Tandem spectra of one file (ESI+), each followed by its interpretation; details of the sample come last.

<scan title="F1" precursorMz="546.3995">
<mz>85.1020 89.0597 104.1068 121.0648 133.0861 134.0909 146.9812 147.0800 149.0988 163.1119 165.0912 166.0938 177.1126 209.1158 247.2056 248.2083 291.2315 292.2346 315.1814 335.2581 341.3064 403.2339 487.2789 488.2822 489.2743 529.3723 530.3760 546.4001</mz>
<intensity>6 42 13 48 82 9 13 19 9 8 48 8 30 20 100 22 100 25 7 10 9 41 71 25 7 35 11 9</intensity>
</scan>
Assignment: Tentatively CCCCCCCCCc1ccc(OCCOCCOCCOCCOCCOCCOCCO)cc1 or a related isomer (C29H52O8, [M+NH4]+). (p = 0.50). It comes off at 7.6 min.
Annotated peaks: 85.1020 C6H13+; 121.0648 C8H9O+; 147.0800 C10H11O+; 163.1119 C11H15O+; 165.0912 C10H13O2+; 209.1158 C12H17O3+; 247.2056 C17H27O+; 291.2315 C19H31O2+; 315.1814 C16H27O6+; 341.3064 C21H41O3+; 403.2339 C20H35O8+; 529.3723 C29H53O8+; 546.4001 C29H56NO8+ precursor
Chance of each structure for C29H52O8 [M+NH4]+: CCCCCCCCCc1ccc(OCCOCCOCCOCCOCCOCCOCCO)cc1 (21%); CCCCCCC(C)(C)c1ccc(OCCOCCOCCOCCOCCOCCOCCO)cc1 (17%); something else (62%)

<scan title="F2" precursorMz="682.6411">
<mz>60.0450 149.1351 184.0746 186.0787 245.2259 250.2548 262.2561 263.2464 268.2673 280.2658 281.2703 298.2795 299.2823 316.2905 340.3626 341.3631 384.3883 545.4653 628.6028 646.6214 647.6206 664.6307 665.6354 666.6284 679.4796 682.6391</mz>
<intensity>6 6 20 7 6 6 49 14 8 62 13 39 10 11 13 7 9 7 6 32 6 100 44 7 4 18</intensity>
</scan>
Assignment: Losses from the precursor: H2O to 664.6307, 2 H2O to 646.6214. Fragments with one fitting formula: 60.0450 C2H6NO+. Formula: undetermined. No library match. It comes off at 10.0 min.

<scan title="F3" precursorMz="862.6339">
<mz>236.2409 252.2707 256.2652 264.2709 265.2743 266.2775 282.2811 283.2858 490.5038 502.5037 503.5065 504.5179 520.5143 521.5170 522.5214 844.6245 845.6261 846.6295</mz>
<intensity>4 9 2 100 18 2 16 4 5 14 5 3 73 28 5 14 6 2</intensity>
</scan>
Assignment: A weak lead: Hex2Cer 34:1;O2, C46H87NO13, [M+H]+. (p = 0.62). It comes off at 10.1 min.
Annotated peaks: 252.2707 C17H34N+; 264.2709 C18H34N+; 282.2811 C18H36NO+

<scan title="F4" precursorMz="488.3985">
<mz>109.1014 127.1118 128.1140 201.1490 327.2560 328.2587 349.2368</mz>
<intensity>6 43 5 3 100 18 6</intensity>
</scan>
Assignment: Best ion formula, uncertain: C27H54NO6+. It comes off at 10.3 min.

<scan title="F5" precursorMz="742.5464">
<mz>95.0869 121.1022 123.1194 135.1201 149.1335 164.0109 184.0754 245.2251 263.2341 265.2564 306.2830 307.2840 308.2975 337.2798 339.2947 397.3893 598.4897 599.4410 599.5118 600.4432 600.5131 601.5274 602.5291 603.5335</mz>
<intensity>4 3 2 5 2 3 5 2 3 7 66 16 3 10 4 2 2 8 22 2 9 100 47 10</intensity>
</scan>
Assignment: Composition C41H77NO8P+; not identified further. It comes off at 9.7 min.

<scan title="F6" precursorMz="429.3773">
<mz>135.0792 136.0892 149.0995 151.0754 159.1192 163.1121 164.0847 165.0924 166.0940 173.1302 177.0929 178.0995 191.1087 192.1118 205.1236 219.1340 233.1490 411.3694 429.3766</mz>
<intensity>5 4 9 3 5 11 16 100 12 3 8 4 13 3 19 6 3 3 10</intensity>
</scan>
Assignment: Ranked ion formulas (unconfirmed): C26H53O2S+ (score 0.09, explains 69%). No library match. It comes off at 10.1 min.

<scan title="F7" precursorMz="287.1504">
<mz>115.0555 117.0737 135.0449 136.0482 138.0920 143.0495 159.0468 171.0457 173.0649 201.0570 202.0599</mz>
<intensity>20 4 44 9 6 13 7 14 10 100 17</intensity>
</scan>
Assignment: Ranked ion formulas (unconfirmed): C15H19N4O2+ (score 0.09, explains 47%). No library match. It comes off at 9.3 min.

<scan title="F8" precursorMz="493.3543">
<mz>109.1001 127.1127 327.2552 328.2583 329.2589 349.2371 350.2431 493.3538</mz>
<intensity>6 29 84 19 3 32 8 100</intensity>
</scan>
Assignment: Best ion formula, uncertain: C27H50NaO6+. It comes off at 10.3 min.
Annotated peaks: 127.1127 C8H15O+; 327.2552 C19H35O4+; 349.2371 C19H34NaO4+; 493.3538 C27H50NaO6+ precursor

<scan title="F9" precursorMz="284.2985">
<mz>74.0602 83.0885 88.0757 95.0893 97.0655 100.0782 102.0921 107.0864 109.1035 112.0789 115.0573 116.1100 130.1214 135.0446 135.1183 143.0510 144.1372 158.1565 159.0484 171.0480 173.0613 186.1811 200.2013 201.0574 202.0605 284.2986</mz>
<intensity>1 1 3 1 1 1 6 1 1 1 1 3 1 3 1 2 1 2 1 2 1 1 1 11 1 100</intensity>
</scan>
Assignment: Fragments with one fitting formula: 74.0602 C3H8NO+. Formula: undetermined. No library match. It comes off at 9.0 min.

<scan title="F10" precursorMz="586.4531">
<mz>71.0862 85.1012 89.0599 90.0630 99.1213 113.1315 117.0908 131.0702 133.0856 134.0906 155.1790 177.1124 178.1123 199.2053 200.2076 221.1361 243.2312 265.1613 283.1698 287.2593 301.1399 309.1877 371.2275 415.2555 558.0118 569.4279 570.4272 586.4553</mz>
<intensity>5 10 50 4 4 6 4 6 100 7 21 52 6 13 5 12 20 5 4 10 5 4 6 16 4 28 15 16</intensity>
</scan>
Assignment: Tentatively CCCCCCCCCCCOCCOCCOCCOCCOCCOCCOCCOCCOCCO or a related isomer (C29H60O10, [M+NH4]+). Class: Organooxygen compounds. (p = 0.67). It comes off at 7.5 min.
Annotated peaks: 71.0862 C5H11+; 85.1012 C6H13+; 89.0599 C4H9O2+; 113.1315 C8H17+; 117.0908 C6H13O2+; 131.0702 C6H11O3+; 133.0856 C6H13O3+; 155.1790 C11H23+; 177.1124 C8H17O4+; 199.2053 C13H27O+; 243.2312 C15H31O2+; 287.2593 C17H35O3+; 371.2275 C16H35O9+; 415.2555 C18H39O10+; 569.4279 C29H61O10+; 586.4553 C29H64NO10+ precursor
Chance of each structure for C29H60O10 [M+NH4]+: CCCCCCCCCCCOCCOCCOCCOCCOCCOCCOCCOCCOCCO (67%); something else (33%)

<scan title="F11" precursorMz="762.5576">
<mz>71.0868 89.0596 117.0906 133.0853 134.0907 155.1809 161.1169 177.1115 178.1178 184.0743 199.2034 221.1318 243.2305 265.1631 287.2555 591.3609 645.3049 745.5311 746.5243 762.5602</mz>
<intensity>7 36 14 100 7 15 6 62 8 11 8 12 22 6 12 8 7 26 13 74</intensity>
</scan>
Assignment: Tentatively CCCCCCCCCCCOCCOCCOCCOCCOCCOCCOCCOCCOCCOCCOCCOCCOCCO or a related isomer (C37H76O14, [M+NH4]+). (p = 0.50). It comes off at 7.4 min.
Annotated peaks: 71.0868 C5H11+; 89.0596 C4H9O2+; 117.0906 C6H13O2+; 133.0853 C6H13O3+; 161.1169 C8H17O3+; 177.1115 C8H17O4+; 184.0743 C12H10NO+; 221.1318 C17H17+; 243.2305 C15H31O2+; 265.1631 C12H25O6+; 591.3609 C26H55O14+; 745.5311 C37H77O14+; 746.5243 C36H76NO14+; 762.5602 C37H80NO14+ precursor
Chance of each structure for C37H76O14 [M+NH4]+: CCCCCCCCCCCOCCOCCOCCOCCOCCOCCOCCOCCOCCOCCOCCOCCOCCO (50%); something else (50%)

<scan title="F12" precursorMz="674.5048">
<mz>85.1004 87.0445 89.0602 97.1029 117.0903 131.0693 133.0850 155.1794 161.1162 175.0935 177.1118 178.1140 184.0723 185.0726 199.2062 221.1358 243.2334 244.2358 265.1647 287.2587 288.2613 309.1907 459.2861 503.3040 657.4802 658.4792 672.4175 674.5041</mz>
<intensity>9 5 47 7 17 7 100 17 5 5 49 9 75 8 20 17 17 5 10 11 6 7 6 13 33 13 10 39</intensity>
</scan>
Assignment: Losses from the precursor: NH3 to 657.4802. Fragments with one fitting formula: 155.1794 C11H23+, 89.0602 C4H9O2+, 87.0445 C4H7O2+, 85.1004 C6H13+. Formula: undetermined. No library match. It comes off at 7.4 min.

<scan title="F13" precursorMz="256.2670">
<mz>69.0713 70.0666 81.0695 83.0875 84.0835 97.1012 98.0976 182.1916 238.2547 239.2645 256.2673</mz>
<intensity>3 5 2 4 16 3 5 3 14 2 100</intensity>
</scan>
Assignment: Fragments with one fitting formula: 69.0713 C5H9+. Formula: undetermined. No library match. It comes off at 9.2 min.

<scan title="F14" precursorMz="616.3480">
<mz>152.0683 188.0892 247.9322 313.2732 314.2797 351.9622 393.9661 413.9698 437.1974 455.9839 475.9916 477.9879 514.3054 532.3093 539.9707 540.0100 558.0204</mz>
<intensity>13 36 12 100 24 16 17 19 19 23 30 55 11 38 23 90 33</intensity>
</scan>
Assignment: Tentatively CCCCCCCCCCCCCCCC(=O)OCC(O)COP(=O)(O)OCCNCC1(O)OCC(O)C(O)C1O or a related isomer (C27H54NO12P, [M+H]+). Much of the strong signal is not assigned to this ion. It comes off at 6.9 min.

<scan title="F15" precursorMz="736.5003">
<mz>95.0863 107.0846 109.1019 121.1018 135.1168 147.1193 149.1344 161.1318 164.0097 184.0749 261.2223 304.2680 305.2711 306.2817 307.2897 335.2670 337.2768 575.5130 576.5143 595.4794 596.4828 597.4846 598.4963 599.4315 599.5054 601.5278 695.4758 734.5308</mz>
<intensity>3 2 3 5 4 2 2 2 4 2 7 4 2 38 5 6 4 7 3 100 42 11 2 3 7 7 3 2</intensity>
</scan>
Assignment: Losses from the precursor: C2H8NO4P to 595.4794. Fragments with one fitting formula: 121.1018 C9H13+. Formula: undetermined. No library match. It comes off at 9.7 min.

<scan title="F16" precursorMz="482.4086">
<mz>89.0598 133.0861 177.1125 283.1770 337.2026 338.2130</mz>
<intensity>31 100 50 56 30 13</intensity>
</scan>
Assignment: C25H56NO7+; most likely C25H52O7 as [M+NH4]+. No structure assigned. (p = 0.86). It comes off at 8.1 min.
Annotated peaks: 283.1770 C12H27O7+
Chance of each structure for C25H52O7 [M+NH4]+: CCCCCCCCCCCCCOCCOCCOCCOCCOCCOCCO (24%); CCCCCCCCCCCC(C)OCCOCCOCCOCCOCCOCCO (in silico) (8%); something else (68%)

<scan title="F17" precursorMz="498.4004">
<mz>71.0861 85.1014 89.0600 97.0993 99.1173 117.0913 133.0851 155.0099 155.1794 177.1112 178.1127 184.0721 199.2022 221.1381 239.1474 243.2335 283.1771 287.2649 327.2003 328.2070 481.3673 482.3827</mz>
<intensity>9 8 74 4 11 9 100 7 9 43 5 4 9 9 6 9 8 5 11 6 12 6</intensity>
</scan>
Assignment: Tentatively CCCCCCCCCCCOCCOCCOCCOCCOCCOCCOCCO or a related isomer (C25H52O8, [M+NH4]+). Class: Organooxygen compounds. (p = 0.55). It comes off at 7.5 min.
Annotated peaks: 71.0861 C5H11+; 85.1014 C6H13+; 89.0600 C4H9O2+; 99.1173 C7H15+; 117.0913 C6H13O2+; 133.0851 C6H13O3+; 155.1794 C11H23+; 177.1112 C8H17O4+; 221.1381 C10H21O5+; 239.1474 C10H23O6+; 243.2335 C15H31O2+; 283.1771 C12H27O7+; 327.2003 C14H31O8+
Chance of each structure for C25H52O8 [M+NH4]+: CCCCCCCCCCCOCCOCCOCCOCCOCCOCCOCCO (55%); something else (45%)

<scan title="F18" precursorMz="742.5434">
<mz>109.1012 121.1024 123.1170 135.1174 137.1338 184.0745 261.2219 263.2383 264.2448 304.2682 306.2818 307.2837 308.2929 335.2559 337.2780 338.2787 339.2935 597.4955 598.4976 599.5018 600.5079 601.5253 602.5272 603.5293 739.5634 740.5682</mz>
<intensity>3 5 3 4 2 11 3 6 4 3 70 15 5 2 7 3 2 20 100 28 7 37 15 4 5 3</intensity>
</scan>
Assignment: Composition C41H77NO8P+; not identified further. Class: Glycerophospholipids. This scan alone may not settle the call. (p = 0.92). It comes off at 10.1 min.
Annotated peaks: 121.1024 C9H13+; 263.2383 C18H31O+; 306.2818 C20H36NO+; 308.2929 C20H38NO+; 598.4976 C35H69NO4P+

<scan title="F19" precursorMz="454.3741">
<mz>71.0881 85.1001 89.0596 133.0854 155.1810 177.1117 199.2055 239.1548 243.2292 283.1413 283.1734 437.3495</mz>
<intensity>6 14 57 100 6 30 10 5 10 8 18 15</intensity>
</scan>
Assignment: Tentatively CCCCCCCCCCCOCCOCCOCCOCCOCCOCCO or a related isomer (C23H48O7, [M+NH4]+). Class: Organooxygen compounds. (p = 0.65). It comes off at 7.5 min.
Annotated peaks: 85.1001 C6H13+; 89.0596 C4H9O2+; 133.0854 C6H13O3+; 177.1117 C8H17O4+; 199.2055 C13H27O+; 283.1734 C12H27O7+; 437.3495 C23H49O7+
Chance of each structure for C23H48O7 [M+NH4]+: CCCCCCCCCCCOCCOCCOCCOCCOCCOCCO (65%); something else (35%)

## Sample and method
Source given for the study: food metagenome
MS platform: maXis
Preparation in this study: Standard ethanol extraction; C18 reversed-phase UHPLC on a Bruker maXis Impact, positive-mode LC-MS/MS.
Extract: ethanol
Method: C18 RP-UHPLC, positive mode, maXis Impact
Material: foal milk replacer
Title: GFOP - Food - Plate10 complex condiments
